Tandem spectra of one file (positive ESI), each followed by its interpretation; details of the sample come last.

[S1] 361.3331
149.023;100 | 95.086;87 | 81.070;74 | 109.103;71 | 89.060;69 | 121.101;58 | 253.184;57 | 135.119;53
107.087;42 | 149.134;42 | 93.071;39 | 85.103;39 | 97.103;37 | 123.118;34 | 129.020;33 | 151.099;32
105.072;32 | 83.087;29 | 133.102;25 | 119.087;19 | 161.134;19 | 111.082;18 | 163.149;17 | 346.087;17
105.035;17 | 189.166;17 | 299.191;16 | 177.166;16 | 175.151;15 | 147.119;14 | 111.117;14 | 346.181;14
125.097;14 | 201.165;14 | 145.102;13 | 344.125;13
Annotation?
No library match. No formula scored well. Fragments with one fitting formula: 145.102 C11H13+, 133.102 C10H13+, 125.097 C8H13O+, 121.101 C9H13+, 119.087 C9H11+, 111.117 C8H15+, 111.082 C7H11O+, 95.086 C7H11+, 93.071 C7H9+, 89.060 C4H9O2+, 83.087 C6H11+, 81.070 C6H9+. Commonly read as 89.060 (polyethylene glycol unit), though other structures fit. Retention time: 5.9 min.

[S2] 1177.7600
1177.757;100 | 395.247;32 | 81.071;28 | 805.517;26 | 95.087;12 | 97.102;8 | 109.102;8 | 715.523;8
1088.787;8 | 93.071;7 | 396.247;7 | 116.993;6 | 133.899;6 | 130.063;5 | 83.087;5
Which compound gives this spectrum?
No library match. No formula scored well. Fragments with one fitting formula: 109.102 C8H13+, 97.102 C7H13+, 95.087 C7H11+, 93.071 C7H9+, 83.087 C6H11+. Retention time: 6.8 min.

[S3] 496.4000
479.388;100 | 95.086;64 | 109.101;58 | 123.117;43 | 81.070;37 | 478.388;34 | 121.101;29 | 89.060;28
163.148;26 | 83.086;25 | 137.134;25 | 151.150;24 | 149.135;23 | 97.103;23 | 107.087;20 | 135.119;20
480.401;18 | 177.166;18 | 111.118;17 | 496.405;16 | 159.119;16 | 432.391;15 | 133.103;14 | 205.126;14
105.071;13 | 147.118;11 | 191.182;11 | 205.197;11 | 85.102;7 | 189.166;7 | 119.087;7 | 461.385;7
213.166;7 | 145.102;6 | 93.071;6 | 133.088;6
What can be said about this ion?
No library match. No formula scored well. Fragments with one fitting formula: 163.148 C12H19+, 147.118 C11H15+, 145.102 C11H13+, 123.117 C9H15+, 121.101 C9H13+, 109.101 C8H13+, 95.086 C7H11+, 89.060 C4H9O2+, 85.102 C6H13+, 83.086 C6H11+, 81.070 C6H9+. Commonly read as 89.060 (polyethylene glycol unit), though other structures fit. Retention time: 6.2 min.

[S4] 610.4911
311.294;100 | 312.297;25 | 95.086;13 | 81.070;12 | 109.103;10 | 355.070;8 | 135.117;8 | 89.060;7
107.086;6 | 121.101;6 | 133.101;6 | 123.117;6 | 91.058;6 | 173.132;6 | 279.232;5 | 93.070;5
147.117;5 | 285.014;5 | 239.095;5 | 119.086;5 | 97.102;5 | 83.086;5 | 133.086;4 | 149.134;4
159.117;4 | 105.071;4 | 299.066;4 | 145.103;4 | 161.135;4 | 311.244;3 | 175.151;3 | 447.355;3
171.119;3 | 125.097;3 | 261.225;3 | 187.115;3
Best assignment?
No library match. No formula scored well. Fragments with one fitting formula: 173.132 C13H17+, 135.117 C10H15+, 133.101 C10H13+, 123.117 C9H15+, 121.101 C9H13+, 107.086 C8H11+, 95.086 C7H11+, 93.070 C7H9+, 89.060 C4H9O2+, 81.070 C6H9+. Retention time: 6.0 min.

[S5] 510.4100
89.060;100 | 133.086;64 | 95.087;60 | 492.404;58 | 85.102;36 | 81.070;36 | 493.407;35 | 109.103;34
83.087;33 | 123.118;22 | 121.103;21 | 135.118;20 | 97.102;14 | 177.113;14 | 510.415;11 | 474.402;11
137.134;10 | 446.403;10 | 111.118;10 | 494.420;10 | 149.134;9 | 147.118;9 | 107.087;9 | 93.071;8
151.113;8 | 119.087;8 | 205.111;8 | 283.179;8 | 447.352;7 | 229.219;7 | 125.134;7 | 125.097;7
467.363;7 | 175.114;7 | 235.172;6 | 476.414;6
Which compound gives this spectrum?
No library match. No formula scored well. Fragments with one fitting formula: 151.113 C10H15O+, 137.134 C10H17+, 125.134 C9H17+, 107.087 C8H11+, 97.102 C7H13+, 93.071 C7H9+, 89.060 C4H9O2+, 85.102 C6H13+, 81.070 C6H9+. Commonly read as 89.060 (polyethylene glycol unit), though other structures fit. Retention time: 6.3 min.

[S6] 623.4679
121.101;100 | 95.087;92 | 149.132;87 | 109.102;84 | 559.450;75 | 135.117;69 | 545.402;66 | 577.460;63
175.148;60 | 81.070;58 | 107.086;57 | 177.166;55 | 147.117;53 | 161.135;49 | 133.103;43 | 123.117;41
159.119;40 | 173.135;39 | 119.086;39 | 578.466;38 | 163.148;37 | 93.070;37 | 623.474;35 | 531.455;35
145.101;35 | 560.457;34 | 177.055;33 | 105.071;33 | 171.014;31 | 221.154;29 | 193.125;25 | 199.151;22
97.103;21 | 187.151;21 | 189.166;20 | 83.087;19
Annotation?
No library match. No formula scored well. Losses from the precursor: CH2O2 + H2O to 559.450. Fragments with one fitting formula: 163.148 C12H19+, 149.132 C11H17+, 147.117 C11H15+, 145.101 C11H13+, 135.117 C10H15+, 123.117 C9H15+, 121.101 C9H13+, 119.086 C9H11+, 109.102 C8H13+, 107.086 C8H11+, 93.070 C7H9+, 81.070 C6H9+. Retention time: 5.9 min.

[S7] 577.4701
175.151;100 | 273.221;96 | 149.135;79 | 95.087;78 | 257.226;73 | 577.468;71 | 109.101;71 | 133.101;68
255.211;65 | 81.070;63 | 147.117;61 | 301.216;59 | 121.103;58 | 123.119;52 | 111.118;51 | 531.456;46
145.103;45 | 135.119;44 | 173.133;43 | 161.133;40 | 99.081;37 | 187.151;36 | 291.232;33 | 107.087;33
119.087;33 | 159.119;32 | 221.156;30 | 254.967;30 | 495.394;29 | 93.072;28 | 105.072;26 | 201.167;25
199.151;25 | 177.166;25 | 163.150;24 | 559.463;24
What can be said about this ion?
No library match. No formula scored well. Losses from the precursor: H2O to 559.463. Fragments with one fitting formula: 173.133 C13H17+, 161.133 C12H17+, 147.117 C11H15+, 133.101 C10H13+, 109.101 C8H13+, 99.081 C6H11O+, 81.070 C6H9+. Retention time: 6.2 min.

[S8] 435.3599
98.985;100 <H4O4P+> | 200.237;70 | 201.240;11 | 270.320;4 | 301.216;2
Annotation?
[M+H]+ of C24H51O4P; a weak lead is Tris(2-ethylhexyl)phosphate, CCCCC(CC)COP(=O)(OCC(CC)CCCC)OCC(CC)CCCC or something close to it. Retention time: 6.8 min.
Chance of each structure for C24H51O4P [M+H]+: Tris(2-ethylhexyl)phosphate, CCCCC(CC)COP(=O)(OCC(CC)CCCC)OCC(CC)CCCC, p=46%; something else, p=54%

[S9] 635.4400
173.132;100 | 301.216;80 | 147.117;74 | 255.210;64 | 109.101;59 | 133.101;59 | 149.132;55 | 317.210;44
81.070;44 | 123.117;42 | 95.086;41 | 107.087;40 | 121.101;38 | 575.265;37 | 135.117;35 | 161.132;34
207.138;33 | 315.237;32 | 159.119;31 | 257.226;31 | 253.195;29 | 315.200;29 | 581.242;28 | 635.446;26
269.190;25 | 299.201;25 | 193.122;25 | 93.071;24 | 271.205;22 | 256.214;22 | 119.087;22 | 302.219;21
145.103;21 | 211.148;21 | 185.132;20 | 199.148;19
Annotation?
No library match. No formula scored well. Fragments with one fitting formula: 173.132 C13H17+, 161.132 C12H17+, 149.132 C11H17+, 147.117 C11H15+, 135.117 C10H15+, 133.101 C10H13+, 123.117 C9H15+, 121.101 C9H13+, 109.101 C8H13+, 95.086 C7H11+, 81.070 C6H9+. Retention time: 5.8 min.

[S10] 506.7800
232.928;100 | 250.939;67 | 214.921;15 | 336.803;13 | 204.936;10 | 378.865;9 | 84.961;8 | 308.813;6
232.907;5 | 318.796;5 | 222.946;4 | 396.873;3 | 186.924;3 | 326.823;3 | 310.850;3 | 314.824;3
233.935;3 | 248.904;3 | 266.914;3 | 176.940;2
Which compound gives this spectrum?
Reads as inorganic or metal-containing ion. Retention time: 7.9 min.

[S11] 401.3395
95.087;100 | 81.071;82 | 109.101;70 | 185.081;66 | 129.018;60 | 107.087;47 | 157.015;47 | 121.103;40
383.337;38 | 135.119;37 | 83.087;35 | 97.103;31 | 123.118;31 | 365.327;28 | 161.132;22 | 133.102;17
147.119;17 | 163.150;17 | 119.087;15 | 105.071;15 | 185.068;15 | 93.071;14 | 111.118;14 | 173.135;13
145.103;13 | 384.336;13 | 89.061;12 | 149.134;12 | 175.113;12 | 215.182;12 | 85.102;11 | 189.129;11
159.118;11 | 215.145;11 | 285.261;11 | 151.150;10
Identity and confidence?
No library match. No formula scored well. Fragments with one fitting formula: 161.132 C12H17+, 149.134 C11H17+, 145.103 C11H13+, 133.102 C10H13+, 119.087 C9H11+, 111.118 C8H15+, 109.101 C8H13+, 105.071 C8H9+, 93.071 C7H9+, 85.102 C6H13+. Retention time: 6.1 min.

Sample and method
Source given for the study: Homo sapiens
Acquired on: Q Exactive
Preparation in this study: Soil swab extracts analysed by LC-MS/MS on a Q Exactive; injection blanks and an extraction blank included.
Material: soil beneath corpse left hip
Setting: pine forest
Health: post rupture
Treatment: corpse decomposition
Time: 6 days since placement
Title: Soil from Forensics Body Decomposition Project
